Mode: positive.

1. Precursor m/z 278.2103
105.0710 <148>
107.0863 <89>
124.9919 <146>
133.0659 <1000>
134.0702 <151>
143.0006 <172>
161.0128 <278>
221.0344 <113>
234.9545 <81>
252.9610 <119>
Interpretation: By mass alone: 107.0863 C8H11+, 105.0710 C8H9+. Ranked ion formulas (unconfirmed): C17H28NO2+, score 0.09. Retention time: 341 s.

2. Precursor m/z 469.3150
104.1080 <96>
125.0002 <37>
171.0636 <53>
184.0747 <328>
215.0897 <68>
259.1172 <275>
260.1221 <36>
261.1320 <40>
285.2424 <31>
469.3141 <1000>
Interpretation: Best ion formula, uncertain: C22H47NO7P+. What was isolated is the M+1 isotope of that ion. (p = 0.73). Retention time: 350 s.

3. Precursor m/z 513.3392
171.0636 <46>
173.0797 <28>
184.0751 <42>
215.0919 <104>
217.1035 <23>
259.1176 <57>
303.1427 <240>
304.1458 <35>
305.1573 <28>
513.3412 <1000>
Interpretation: Likely formula C26H50O8 ([M+Na]+, ion C26H50NaO8+). (p = 0.76). Retention time: 352 s.
Peak formulas, by exact mass: 513.3412 precursor; 305.1573 C12H26NaO7+; 303.1427 C12H24NaO7+; 173.0797 C6H14NaO4+; 171.0636 C6H12NaO4+

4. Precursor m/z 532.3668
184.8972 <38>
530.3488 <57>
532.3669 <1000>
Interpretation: Best ion formula, uncertain: C29H51NNaO6+. This scan alone may not settle the call. Retention time: 544 s.

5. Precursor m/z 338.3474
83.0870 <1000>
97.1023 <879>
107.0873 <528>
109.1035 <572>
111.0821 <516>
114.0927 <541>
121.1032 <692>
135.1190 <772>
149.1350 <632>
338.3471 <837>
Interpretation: By mass alone: 114.0927 C6H12NO+, 111.0821 C7H11O+, 107.0873 C8H11+, 97.1023 C7H13+, 83.0870 C6H11+. Retention time: 548 s.

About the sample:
Sample origin: Mus musculus
Acquired on: impact
Preparation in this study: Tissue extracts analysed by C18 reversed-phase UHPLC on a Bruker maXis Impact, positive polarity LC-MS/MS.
Method: C18 RP-UHPLC positive maXis Impact
Material: cervix
Treatment: Trichomonas colonization
Keywords: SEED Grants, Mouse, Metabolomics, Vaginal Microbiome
